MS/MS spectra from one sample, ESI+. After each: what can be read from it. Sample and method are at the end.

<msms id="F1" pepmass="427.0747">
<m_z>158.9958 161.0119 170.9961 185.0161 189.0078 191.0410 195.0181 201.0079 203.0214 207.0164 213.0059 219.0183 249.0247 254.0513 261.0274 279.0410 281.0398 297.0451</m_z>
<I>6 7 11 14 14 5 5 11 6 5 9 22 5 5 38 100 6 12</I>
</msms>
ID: Ranked ion formulas (unconfirmed): C16H19N4O6S2+, score 0.16. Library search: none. Elutes at 0.6 min.

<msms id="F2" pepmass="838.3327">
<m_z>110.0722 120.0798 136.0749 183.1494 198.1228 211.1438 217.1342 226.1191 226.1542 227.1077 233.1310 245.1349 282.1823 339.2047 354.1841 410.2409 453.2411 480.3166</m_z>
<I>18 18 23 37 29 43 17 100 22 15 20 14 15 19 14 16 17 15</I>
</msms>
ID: Low-mass fragments fit 120.0798 C8H10N+. No confident formula. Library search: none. Elutes at 5.1 min.

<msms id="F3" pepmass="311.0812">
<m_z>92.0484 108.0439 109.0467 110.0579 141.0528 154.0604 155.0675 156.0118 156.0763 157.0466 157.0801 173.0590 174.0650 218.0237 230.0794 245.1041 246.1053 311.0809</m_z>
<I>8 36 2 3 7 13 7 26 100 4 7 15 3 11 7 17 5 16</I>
<label>"C6H6N+ (piece *c1ccc(N)cc1)" "C6H6NO+" "" "" "" "C6H8N3O2+ (piece *Nc1cc(OC)nc(OC)n1)" "" "C6H6NO2S+ (piece *S(=O)(=O)c1ccc(N)cc1)" "C6H10N3O2+ (piece *Nc1cc(OC)nc(OC)n1)" "" "" "" "" "" "" "" "" "C12H15N4O4S+ precursor"</label>
</msms>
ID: [M+H]+ of C12H14N4O4S, probably Sulfadimethoxine, COc1cc(NS(=O)(=O)c2ccc(N)cc2)nc(OC)n1. Class: Benzene and substituted derivatives. Elutes at 3.8 min.
Structure candidates for C12H14N4O4S [M+H]+, most likely first: Sulfadimethoxine, COc1cc(NS(=O)(=O)c2ccc(N)cc2)nc(OC)n1 0.78; sulphamoprine, COc1cc(OC)nc(NS(=O)(=O)c2ccc(N)cc2)n1 0.09; Sulfadoxine, COc1ncnc(NS(=O)(=O)c2ccc(N)cc2)c1OC 0.05; not listed 0.08

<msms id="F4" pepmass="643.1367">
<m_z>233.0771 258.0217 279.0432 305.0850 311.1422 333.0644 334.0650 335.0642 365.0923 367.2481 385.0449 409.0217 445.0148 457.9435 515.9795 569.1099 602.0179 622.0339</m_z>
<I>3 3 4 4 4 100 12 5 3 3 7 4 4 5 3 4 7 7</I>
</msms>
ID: Best ion formula, uncertain: C24H28N8NaO8S2+. Elutes at 3.9 min.

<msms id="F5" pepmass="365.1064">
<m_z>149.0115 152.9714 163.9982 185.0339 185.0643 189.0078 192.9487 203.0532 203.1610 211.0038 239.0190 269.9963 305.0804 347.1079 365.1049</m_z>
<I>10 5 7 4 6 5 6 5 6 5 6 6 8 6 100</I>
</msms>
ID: Best ion formula, uncertain: C12H22NaO11+. This scan alone may not settle the call. Elutes at 0.9 min.

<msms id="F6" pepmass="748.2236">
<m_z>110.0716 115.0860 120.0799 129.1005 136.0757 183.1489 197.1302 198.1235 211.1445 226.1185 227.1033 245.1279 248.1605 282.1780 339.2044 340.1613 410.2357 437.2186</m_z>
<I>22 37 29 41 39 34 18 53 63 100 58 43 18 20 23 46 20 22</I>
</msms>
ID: Low-mass fragments fit 136.0757 C8H10NO+, 120.0799 C8H10N+, 115.0860 C5H11N2O+. No confident formula. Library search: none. Elutes at 4.7 min.

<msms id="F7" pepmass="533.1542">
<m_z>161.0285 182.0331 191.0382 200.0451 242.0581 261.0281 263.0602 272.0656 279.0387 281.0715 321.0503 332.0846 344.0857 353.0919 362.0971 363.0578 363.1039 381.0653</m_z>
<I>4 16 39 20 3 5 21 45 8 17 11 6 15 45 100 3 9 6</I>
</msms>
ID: Mass differences fit C6H12O6 to 353.0919. Ranked ion formulas (unconfirmed): C20H29N4O11S+, score 0.09. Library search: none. Elutes at 0.4 min.

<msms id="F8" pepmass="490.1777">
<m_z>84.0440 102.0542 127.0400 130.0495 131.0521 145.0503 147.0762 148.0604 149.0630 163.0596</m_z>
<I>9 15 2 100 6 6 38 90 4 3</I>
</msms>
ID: Likely magnesium adduct ion: MgC17H30N4O11+. Elutes at 0.3 min.

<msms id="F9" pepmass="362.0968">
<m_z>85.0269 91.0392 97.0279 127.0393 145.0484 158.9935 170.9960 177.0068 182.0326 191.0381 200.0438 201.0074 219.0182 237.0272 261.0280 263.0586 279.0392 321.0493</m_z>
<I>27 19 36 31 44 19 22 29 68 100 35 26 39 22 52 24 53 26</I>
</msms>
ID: Mass differences fit C6H10O5 to 200.0438, C6H12O6 to 182.0326. Low-mass fragments fit 127.0393 C6H7O3+, 91.0392 C3H7O3+. No confident formula. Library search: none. Elutes at 0.4 min.

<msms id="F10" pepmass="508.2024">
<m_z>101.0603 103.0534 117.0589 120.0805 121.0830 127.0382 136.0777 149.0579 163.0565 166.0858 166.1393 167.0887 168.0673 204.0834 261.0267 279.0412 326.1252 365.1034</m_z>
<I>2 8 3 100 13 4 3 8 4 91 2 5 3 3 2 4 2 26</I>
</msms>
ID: Low-mass fragments fit 120.0805 C8H10N+, 103.0534 C8H7+. No confident formula. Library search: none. Elutes at 0.5 min.

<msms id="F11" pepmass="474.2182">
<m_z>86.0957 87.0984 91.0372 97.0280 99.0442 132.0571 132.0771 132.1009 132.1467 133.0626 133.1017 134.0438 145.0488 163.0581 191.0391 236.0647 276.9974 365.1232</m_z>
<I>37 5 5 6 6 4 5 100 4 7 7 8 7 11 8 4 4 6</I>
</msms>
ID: Low-mass fragments fit 99.0442 C5H7O2+, 86.0957 C5H12N+. No confident formula. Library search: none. Elutes at 0.4 min.

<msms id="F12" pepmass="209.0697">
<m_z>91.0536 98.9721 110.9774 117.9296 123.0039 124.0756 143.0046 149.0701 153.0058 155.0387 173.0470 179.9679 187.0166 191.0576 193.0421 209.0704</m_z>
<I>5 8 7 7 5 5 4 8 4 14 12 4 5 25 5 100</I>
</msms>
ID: Mass differences fit H2O to 191.0576, 3 H2O to 155.0387, C4H8 to 153.0058. Low-mass fragments fit 91.0536 C7H7+. No confident formula. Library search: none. Elutes at 3.9 min.

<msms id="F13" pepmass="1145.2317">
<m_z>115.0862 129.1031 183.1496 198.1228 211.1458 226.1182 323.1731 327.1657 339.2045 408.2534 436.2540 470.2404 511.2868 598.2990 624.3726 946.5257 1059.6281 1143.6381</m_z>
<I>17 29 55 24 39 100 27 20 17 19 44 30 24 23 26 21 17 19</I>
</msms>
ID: Low-mass fragments fit 115.0862 C5H11N2O+. No confident formula. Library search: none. Elutes at 5.0 min.

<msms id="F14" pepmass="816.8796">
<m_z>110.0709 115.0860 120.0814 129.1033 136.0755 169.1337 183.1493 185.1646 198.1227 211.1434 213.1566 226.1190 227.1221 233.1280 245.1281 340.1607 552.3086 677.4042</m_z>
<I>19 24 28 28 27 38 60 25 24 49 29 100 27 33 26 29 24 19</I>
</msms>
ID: Low-mass fragments fit 169.1337 C9H17N2O+, 136.0755 C8H10NO+, 115.0860 C5H11N2O+, 110.0709 C5H8N3+. No confident formula. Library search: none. Elutes at 4.6 min.

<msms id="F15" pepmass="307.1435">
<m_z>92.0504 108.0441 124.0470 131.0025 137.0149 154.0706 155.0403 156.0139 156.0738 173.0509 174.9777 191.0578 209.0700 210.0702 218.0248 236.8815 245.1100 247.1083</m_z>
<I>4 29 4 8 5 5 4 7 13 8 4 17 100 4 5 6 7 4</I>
<label>"" "C6H6NO+" "" "" "" "" "" "" "" "" "" "" "C13H9N2O+ (C6H10O lost)" "" "" "" "" ""</label>
</msms>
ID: Best ion formula, uncertain: C19H19N2O2+. Elutes at 3.9 min.
Structure candidates for C19H20N2O3 [M+H-H2O]+, most likely first: Oxyphenbutazone, CCCCC1C(=O)N(c2ccccc2)N(c2ccc(O)cc2)C1=O 0.11; not listed 0.89

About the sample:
Sample origin: Homo sapiens
Acquired on: maXis
Material: breast milk
Extract: methanol-water (4:1)
Clinical group: healthy
Method: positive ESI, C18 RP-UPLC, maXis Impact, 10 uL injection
